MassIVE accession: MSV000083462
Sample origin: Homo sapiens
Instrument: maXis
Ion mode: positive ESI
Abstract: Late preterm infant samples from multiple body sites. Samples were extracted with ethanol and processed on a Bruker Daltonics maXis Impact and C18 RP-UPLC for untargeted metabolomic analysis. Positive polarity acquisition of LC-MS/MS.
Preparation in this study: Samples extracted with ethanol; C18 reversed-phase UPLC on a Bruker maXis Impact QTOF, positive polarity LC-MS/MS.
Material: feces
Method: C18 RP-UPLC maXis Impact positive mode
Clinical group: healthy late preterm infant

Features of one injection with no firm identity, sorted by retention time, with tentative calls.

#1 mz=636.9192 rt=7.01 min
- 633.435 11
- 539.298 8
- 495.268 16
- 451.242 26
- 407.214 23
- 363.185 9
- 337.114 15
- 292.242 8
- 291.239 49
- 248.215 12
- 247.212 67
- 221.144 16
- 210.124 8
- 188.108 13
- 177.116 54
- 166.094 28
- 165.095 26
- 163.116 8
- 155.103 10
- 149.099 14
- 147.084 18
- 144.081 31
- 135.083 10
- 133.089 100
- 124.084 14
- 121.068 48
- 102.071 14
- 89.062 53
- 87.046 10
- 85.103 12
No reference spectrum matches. No formula scored well. Small ions: 89.062 C4H9O2+, 87.046 C4H7O2+, 85.103 C6H13+.

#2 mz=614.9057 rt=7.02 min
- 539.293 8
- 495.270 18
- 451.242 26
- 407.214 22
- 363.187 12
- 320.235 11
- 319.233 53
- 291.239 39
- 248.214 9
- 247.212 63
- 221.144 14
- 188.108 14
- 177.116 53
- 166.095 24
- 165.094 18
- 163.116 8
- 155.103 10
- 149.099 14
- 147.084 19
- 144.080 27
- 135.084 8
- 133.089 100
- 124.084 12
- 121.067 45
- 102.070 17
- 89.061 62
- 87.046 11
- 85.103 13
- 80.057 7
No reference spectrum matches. No formula scored well. Small ions: 89.061 C4H9O2+, 87.046 C4H7O2+, 85.103 C6H13+.

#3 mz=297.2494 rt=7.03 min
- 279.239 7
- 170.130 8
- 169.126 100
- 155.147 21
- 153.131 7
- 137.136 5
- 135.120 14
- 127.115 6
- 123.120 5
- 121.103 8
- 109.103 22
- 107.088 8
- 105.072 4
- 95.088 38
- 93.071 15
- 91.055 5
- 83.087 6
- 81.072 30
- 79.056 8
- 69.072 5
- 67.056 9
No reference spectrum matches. No formula scored well. Small ions: 95.088 C7H11+, 93.071 C7H9+, 81.072 C6H9+, 79.056 C6H7+, 67.056 C5H7+.

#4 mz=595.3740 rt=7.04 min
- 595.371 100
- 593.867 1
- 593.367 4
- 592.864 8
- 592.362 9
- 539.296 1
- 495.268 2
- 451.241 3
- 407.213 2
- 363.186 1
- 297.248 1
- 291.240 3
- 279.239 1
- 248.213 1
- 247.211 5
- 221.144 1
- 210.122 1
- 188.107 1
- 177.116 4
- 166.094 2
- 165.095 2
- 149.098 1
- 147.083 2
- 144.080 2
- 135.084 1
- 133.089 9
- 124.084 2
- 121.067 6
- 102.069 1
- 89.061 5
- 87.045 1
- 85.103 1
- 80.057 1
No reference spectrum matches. No formula scored well. Small ions: 89.061 C4H9O2+, 87.045 C4H7O2+, 85.103 C6H13+.

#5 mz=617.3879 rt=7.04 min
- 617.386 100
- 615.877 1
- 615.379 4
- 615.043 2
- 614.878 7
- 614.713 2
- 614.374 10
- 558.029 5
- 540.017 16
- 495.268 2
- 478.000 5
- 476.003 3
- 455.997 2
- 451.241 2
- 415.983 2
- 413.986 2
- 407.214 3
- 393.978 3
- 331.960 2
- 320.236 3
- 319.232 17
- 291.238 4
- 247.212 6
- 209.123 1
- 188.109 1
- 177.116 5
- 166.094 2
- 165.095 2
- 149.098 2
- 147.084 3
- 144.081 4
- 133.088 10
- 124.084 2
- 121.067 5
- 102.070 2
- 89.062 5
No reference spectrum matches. No formula scored well. Small ions: 89.062 C4H9O2+.

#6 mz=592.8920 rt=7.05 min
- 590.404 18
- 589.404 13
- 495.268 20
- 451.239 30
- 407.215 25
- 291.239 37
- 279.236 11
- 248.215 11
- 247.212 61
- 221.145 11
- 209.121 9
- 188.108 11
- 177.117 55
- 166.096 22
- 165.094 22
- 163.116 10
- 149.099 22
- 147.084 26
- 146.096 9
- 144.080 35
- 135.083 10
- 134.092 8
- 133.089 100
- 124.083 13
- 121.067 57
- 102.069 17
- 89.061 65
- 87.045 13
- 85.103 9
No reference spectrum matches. No formula scored well. Small ions: 89.061 C4H9O2+, 87.045 C4H7O2+, 85.103 C6H13+.

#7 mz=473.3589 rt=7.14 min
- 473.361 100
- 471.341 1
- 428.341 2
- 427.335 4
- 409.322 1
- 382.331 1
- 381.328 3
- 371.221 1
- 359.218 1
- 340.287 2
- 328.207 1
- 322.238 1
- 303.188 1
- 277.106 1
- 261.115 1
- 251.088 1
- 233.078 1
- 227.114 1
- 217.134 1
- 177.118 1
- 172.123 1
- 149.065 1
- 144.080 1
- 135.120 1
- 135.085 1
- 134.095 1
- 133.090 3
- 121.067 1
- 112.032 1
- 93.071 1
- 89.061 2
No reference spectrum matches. No formula scored well. Small ions: 93.071 C7H9+, 89.061 C4H9O2+.

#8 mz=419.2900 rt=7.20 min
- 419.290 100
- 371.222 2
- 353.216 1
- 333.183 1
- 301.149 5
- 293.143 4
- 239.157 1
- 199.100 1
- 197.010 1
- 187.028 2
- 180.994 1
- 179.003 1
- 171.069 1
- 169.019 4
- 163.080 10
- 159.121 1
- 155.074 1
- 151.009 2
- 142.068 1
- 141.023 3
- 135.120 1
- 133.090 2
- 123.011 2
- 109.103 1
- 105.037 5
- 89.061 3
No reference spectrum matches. No formula scored well. Small ions: 109.103 C8H13+, 89.061 C4H9O2+.
